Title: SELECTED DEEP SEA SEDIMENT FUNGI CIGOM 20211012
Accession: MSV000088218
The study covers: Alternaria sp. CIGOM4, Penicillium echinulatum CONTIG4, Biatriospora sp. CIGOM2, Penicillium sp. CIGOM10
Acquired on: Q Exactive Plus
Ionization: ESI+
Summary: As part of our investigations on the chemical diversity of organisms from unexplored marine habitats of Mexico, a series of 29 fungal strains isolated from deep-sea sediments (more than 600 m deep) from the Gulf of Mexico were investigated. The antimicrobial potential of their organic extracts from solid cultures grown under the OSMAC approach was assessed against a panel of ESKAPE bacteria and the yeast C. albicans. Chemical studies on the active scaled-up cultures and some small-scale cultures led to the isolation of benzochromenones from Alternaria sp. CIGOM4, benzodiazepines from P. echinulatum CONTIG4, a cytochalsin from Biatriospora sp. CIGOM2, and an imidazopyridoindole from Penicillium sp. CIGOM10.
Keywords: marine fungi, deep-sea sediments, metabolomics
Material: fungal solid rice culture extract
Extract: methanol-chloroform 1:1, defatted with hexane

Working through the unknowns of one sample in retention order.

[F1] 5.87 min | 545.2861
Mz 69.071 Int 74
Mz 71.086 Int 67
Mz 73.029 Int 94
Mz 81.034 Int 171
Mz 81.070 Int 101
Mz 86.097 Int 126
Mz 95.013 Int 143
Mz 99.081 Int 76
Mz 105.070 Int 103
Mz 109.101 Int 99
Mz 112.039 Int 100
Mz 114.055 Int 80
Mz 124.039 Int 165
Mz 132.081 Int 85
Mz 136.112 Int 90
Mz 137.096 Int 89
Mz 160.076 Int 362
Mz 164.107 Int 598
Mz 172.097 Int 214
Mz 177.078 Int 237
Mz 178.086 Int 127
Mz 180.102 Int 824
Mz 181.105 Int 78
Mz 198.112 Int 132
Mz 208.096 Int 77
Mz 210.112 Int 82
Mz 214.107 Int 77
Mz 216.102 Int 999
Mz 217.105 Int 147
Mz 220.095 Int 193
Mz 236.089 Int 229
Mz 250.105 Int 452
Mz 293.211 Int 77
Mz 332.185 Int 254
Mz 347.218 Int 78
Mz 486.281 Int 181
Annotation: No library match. No confident formula. Low-mass fragments fit 172.097 C8H14NO3+, 132.081 C9H10N+, 124.039 C6H6NO2+, 114.055 C5H8NO2+, 109.101 C8H13+, 105.070 C8H9+, 99.081 C6H11O+, 95.013 C5H3O2+, 86.097 C5H12N+, 81.070 C6H9+, 81.034 C5H5O+.

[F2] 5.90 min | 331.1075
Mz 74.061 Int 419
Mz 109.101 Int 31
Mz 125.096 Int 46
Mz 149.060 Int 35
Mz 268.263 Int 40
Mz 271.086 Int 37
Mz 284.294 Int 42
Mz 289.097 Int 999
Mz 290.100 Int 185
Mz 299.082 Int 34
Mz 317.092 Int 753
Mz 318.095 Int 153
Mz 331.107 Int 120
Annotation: Ion C20H15N2O3+, likely [M+H]+ of C20H14N2O3; structure open.

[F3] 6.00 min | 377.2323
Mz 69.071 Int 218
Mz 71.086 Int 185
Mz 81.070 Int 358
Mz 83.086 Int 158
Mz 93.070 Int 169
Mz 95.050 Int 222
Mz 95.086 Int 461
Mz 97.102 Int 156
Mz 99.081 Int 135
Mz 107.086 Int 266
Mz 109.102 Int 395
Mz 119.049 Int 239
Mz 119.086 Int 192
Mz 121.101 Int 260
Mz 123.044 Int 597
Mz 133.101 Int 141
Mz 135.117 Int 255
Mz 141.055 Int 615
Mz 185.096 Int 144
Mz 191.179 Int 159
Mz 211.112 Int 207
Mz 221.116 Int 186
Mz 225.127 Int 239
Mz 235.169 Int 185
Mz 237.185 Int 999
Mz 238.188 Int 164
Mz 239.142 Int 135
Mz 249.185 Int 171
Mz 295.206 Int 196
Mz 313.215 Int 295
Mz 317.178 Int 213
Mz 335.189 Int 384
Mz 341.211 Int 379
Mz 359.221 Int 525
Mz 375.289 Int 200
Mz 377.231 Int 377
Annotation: Ion C22H33O5+, likely [M+H]+ of C22H32O5; structure open.
Fragment ions: 69.071 C5H9+; 71.086 C5H11+; 81.070 C6H9+; 83.086 C6H11+; 93.070 C7H9+; 95.050 C6H7O+; 95.086 C7H11+; 97.102 C7H13+; 99.081 C6H11O+; 107.086 C8H11+; 109.102 C8H13+; 119.049 C8H7O+; 119.086 C9H11+; 121.101 C9H13+; 123.044 C7H7O2+; 133.101 C10H13+; 135.117 C10H15+; 141.055 C7H9O3+; 185.096 C13H13O+; 191.179 C14H23+; 235.169 C15H23O2+; 237.185 C15H25O2+; 249.185 C16H25O2+; 295.206 C21H27O+ (loss of CH6O4); 341.211 C22H29O3+ (loss of 2 H2O); 377.231 C22H33O5+ (precursor)

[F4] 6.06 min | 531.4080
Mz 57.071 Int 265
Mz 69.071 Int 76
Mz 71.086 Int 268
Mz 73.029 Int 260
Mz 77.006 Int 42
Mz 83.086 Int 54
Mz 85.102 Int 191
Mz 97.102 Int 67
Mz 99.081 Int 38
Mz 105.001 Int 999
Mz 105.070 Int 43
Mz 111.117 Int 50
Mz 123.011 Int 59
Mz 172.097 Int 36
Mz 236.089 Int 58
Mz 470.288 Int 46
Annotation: Likely CCCCCCCCCCCCOC(=O)CCSCCC(=O)OCCCCCCC(O)CCCCC or a close isomer (C30H58O5S, [M+H]+). Likely class: Carboxylic acids and derivatives.
Structure candidates for C30H58O5S [M+H]+, most likely first: Didodecyl 3,3'-sulphinylbispropionate, CCCCCCCCCCCCOC(=O)CC[S+]([O-])CCC(=O)OCCCCCCCCCCCC 30%; CCCCCCCCCCCCOC(=O)CCSCCC(=O)OCCCCCCC(O)CCCCC 5%; CCCCCCCCCCCCOC(=O)CCSCC(O)C(=O)OCCCCCCCCCCCC 4%; CC(C)CCCCCCCCCOC(=O)CC[S+]([O-])CCC(=O)OCCCCCCCCCC(C)C (in silico) 3%; CCCCCCCCCCCCOC(=O)CCSCCC(=O)OCCCCCCCCCCCCO (in silico) 3%; other 55%
Fragment ions: 57.071 C4H9+; 69.071 C5H9+; 71.086 C5H11+; 73.029 C3H5O2+; 77.006 C2H5OS+; 83.086 C6H11+; 85.102 C6H13+; 97.102 C7H13+; 105.001 C3H5O2S+; 105.070 C8H9+; 111.117 C8H15+; 123.011 C3H7O3S+

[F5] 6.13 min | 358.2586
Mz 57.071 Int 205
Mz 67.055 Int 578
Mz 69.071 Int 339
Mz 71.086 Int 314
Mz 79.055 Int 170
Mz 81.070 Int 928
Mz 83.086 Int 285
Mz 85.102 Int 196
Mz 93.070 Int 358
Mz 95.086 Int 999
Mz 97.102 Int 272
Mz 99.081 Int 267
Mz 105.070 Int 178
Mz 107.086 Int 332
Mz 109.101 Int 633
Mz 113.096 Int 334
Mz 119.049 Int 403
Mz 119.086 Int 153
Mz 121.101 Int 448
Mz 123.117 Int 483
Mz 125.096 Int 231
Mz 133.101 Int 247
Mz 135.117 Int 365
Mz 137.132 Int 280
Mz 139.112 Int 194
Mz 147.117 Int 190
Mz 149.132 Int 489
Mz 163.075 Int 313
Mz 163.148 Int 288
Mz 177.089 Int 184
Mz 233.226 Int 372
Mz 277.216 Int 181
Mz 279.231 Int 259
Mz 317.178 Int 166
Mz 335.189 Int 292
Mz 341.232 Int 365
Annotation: Ion formula probably C19H36NO5+.
Fragment ions: 57.071 C4H9+; 67.055 C5H7+; 69.071 C5H9+; 71.086 C5H11+; 79.055 C6H7+; 81.070 C6H9+; 83.086 C6H11+; 85.102 C6H13+; 93.070 C7H9+; 95.086 C7H11+; 97.102 C7H13+; 99.081 C6H11O+; 105.070 C8H9+; 107.086 C8H11+; 109.101 C8H13+; 113.096 C7H13O+; 119.049 C8H7O+; 119.086 C9H11+; 121.101 C9H13+; 123.117 C9H15+; 125.096 C8H13O+; 133.101 C10H13+; 135.117 C10H15+; 137.132 C10H17+; 139.112 C9H15O+; 147.117 C11H15+; 149.132 C11H17+; 163.075 C10H11O2+; 163.148 C12H19+; 233.226 C17H29+; 341.232 C19H33O5+ (loss of NH3)

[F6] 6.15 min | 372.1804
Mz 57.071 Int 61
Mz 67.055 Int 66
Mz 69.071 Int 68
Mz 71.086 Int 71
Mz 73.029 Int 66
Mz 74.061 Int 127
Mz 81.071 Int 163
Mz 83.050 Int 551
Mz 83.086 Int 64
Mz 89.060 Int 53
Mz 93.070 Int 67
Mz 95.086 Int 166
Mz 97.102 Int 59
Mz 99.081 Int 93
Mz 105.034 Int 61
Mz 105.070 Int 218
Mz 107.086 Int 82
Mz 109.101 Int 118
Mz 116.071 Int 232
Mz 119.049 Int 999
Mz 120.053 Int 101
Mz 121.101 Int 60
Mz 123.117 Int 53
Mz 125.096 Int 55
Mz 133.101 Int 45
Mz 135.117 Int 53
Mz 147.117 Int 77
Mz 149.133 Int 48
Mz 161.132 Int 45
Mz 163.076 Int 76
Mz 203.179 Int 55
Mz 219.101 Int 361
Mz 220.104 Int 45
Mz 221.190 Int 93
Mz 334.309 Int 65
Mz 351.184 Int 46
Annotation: Ion C21H26NO5+, likely [M+H]+ of C21H25NO5; structure open.
Fragment ions: 57.071 C4H9+; 67.055 C5H7+; 69.071 C5H9+; 71.086 C5H11+; 73.029 C3H5O2+; 74.061 C3H8NO+; 81.071 C6H9+; 83.050 C5H7O+; 83.086 C6H11+; 93.070 C7H9+; 95.086 C7H11+; 97.102 C7H13+; 99.081 C6H11O+; 105.034 C7H5O+; 105.070 C8H9+; 107.086 C8H11+; 109.101 C8H13+; 116.071 C5H10NO2+; 119.049 C8H7O+; 121.101 C9H13+; 123.117 C9H15+; 125.096 C8H13O+; 133.101 C10H13+; 135.117 C10H15+; 147.117 C11H15+; 149.133 C11H17+; 161.132 C12H17+; 163.076 C10H11O2+; 203.179 C15H23+; 219.101 C13H15O3+

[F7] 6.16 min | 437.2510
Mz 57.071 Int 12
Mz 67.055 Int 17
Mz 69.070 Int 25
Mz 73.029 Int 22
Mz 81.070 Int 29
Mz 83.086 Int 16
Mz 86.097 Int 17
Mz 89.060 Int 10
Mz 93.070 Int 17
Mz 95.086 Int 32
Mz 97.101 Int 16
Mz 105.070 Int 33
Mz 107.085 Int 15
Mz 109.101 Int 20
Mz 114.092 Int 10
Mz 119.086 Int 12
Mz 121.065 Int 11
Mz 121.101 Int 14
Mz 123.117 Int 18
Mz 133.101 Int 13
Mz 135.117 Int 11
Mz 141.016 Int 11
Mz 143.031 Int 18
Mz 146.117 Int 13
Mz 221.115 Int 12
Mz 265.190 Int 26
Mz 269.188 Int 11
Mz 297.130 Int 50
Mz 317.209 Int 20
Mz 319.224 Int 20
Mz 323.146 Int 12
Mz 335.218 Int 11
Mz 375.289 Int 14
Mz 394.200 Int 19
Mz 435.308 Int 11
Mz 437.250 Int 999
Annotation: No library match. No confident formula. Low-mass fragments fit 135.117 C10H15+, 133.101 C10H13+, 123.117 C9H15+, 121.101 C9H13+, 121.065 C8H9O+, 119.086 C9H11+, 114.092 C6H12NO+, 109.101 C8H13+, 107.085 C8H11+, 105.070 C8H9+, 97.101 C7H13+, 95.086 C7H11+, 93.070 C7H9+, 89.060 C4H9O2+, 86.097 C5H12N+, 83.086 C6H11+, 81.070 C6H9+, 73.029 C3H5O2+, 69.070 C5H9+. Often a marker: 89.060 (polyethylene glycol unit); isomers are possible.

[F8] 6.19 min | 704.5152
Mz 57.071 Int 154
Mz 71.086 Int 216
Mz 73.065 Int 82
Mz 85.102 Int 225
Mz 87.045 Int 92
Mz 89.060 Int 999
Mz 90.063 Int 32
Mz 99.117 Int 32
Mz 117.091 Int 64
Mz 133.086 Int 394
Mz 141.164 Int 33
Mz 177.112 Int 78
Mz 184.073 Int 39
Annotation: [M+NH4]+ of C34H70O13; a weak lead is CCCCCCCCCCOCCOCCOCCOCCOCCOCCOCCOCCOCCOCCOCCOCCO or something close to it. Likely class: Organooxygen compounds.
Structure candidates for C34H70O13 [M+NH4]+, most likely first: CCCCCCCCCCOCCOCCOCCOCCOCCOCCOCCOCCOCCOCCOCCOCCO 58%; other 42%
Fragment ions: 57.071 C4H9+; 71.086 C5H11+; 73.065 C4H9O+; 85.102 C6H13+; 87.045 C4H7O2+; 89.060 C4H9O2+; 117.091 C6H13O2+; 133.086 C6H13O3+; 177.112 C8H17O4+

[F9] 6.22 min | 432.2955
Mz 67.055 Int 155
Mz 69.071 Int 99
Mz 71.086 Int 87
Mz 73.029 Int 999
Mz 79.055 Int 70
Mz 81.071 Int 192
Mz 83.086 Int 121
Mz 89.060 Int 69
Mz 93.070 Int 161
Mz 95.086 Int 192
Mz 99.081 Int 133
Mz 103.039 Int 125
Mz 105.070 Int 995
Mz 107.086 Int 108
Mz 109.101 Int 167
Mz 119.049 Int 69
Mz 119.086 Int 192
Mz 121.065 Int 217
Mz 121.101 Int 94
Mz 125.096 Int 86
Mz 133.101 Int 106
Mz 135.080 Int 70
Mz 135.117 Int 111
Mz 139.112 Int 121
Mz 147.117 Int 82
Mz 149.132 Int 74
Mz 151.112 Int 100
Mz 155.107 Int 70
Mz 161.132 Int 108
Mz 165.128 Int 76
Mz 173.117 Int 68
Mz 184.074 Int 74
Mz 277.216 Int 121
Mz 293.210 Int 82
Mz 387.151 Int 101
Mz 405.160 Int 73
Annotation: Ion formula probably C22H42NO7+. Likely class: Carboxylic acids and derivatives. A better scan would help confirm this.
Fragment ions: 67.055 C5H7+; 69.071 C5H9+; 71.086 C5H11+; 73.029 C3H5O2+; 79.055 C6H7+; 81.071 C6H9+; 83.086 C6H11+; 89.060 C4H9O2+; 93.070 C7H9+; 95.086 C7H11+; 99.081 C6H11O+; 103.039 C4H7O3+; 105.070 C8H9+; 107.086 C8H11+; 109.101 C8H13+; 119.049 C8H7O+; 119.086 C9H11+; 121.065 C8H9O+; 121.101 C9H13+; 125.096 C8H13O+; 133.101 C10H13+; 135.080 C9H11O+; 135.117 C10H15+; 139.112 C9H15O+; 147.117 C11H15+; 149.132 C11H17+; 151.112 C10H15O+; 155.107 C9H15O2+; 161.132 C12H17+; 165.128 C11H17O+; 173.117 C9H17O3+

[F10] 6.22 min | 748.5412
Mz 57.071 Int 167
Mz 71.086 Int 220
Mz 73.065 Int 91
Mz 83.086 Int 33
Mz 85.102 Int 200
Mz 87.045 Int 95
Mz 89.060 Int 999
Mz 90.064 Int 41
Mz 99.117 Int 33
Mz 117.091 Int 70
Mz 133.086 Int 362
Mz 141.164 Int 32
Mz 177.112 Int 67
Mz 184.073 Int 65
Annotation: [M+NH4]+ of C36H74O14; a weak lead is CCCCCCCCCCOCCOCCOCCOCCOCCOCCOCCOCCOCCOCCOCCOCCOCCO or something close to it.
Structure candidates for C36H74O14 [M+NH4]+, most likely first: CCCCCCCCCCOCCOCCOCCOCCOCCOCCOCCOCCOCCOCCOCCOCCOCCO 60%; other 40%
Fragment ions: 57.071 C4H9+; 71.086 C5H11+; 73.065 C4H9O+; 85.102 C6H13+; 87.045 C4H7O2+; 89.060 C4H9O2+; 117.091 C6H13O2+; 133.086 C6H13O3+; 177.112 C8H17O4+

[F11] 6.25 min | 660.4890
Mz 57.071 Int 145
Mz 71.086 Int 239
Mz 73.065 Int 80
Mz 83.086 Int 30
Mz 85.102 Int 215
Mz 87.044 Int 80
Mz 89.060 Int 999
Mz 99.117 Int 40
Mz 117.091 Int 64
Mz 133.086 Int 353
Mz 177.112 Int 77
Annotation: [M+NH4]+ of C32H66O12; a weak lead is CCCCCCCCCCOCCOCCOCCOCCOCCOCCOCCOCCOCCOCCOCCO or something close to it.
Structure candidates for C32H66O12 [M+NH4]+, most likely first: CCCCCCCCCCOCCOCCOCCOCCOCCOCCOCCOCCOCCOCCOCCO 61%; other 39%
Fragment ions: 57.071 C4H9+; 71.086 C5H11+; 73.065 C4H9O+; 85.102 C6H13+; 87.044 C4H7O2+; 89.060 C4H9O2+; 99.117 C7H15+; 117.091 C6H13O2+; 133.086 C6H13O3+; 177.112 C8H17O4+

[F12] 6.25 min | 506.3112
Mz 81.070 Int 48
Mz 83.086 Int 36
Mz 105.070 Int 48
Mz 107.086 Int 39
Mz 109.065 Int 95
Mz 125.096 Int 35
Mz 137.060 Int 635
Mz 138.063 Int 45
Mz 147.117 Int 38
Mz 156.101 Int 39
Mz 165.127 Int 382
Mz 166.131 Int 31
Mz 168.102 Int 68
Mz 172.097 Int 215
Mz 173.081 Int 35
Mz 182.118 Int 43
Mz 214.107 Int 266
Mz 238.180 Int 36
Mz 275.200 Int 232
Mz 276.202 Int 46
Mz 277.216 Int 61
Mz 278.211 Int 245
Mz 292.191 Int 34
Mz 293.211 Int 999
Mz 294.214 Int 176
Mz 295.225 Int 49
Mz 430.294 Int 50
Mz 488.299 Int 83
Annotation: Ion formula probably C28H44NO7+.
Fragment ions: 81.070 C6H9+; 105.070 C8H9+; 109.065 C7H9O+; 137.060 C8H9O2+; 165.127 C11H17O+; 168.102 C9H14NO2+; 172.097 C8H14NO3+; 182.118 C10H16NO2+; 214.107 C10H16NO4+; 277.216 C18H29O2+; 278.211 C17H28NO2+

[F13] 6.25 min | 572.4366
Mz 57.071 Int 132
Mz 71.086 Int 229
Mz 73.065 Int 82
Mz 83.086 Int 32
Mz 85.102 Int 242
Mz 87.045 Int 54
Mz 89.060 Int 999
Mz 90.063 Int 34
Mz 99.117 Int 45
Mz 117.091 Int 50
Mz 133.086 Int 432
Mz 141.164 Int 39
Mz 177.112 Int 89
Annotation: [M+NH4]+ of C28H58O10; a weak lead is CCCCCCCCCCOCCOCCOCCOCCOCCOCCOCCOCCOCCO or something close to it. Likely class: Organooxygen compounds.
Structure candidates for C28H58O10 [M+NH4]+, most likely first: CCCCCCCCCCOCCOCCOCCOCCOCCOCCOCCOCCOCCO 54%; CC(C)CCCCCCCOCCOCCOCCOCCOCCOCCOCCOCCOCCO 4%; other 42%
Fragment ions: 57.071 C4H9+; 71.086 C5H11+; 73.065 C4H9O+; 85.102 C6H13+; 87.045 C4H7O2+; 89.060 C4H9O2+; 99.117 C7H15+; 117.091 C6H13O2+; 133.086 C6H13O3+; 177.112 C8H17O4+

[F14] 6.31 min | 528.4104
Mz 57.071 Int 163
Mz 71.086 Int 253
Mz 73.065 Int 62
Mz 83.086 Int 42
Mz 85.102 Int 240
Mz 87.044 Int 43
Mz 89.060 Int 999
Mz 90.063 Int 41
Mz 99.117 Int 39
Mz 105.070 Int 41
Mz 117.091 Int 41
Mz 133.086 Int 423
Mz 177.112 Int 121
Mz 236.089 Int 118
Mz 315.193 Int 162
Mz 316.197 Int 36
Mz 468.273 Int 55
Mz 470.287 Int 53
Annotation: [M+NH4]+ of C26H54O9; a weak lead is CCCCCCCCCCOCCOCCOCCOCCOCCOCCOCCOCCO or something close to it. Likely class: Organooxygen compounds.
Structure candidates for C26H54O9 [M+NH4]+, most likely first: CCCCCCCCCCOCCOCCOCCOCCOCCOCCOCCOCCO 69%; other 31%
Fragment ions: 57.071 C4H9+; 71.086 C5H11+; 73.065 C4H9O+; 83.086 C6H11+; 85.102 C6H13+; 87.044 C4H7O2+; 89.060 C4H9O2+; 105.070 C8H9+; 117.091 C6H13O2+; 133.086 C6H13O3+; 177.112 C8H17O4+

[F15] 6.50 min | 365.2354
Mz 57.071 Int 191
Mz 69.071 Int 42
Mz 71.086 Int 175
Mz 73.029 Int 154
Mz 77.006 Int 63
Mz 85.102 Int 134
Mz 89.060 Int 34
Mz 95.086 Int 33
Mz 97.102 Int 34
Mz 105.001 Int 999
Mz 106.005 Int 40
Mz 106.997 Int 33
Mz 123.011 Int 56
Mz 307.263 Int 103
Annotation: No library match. Tentative formulas, best first: C18H37O5S+ 0.27. Low-mass fragments fit 85.102 C6H13+.
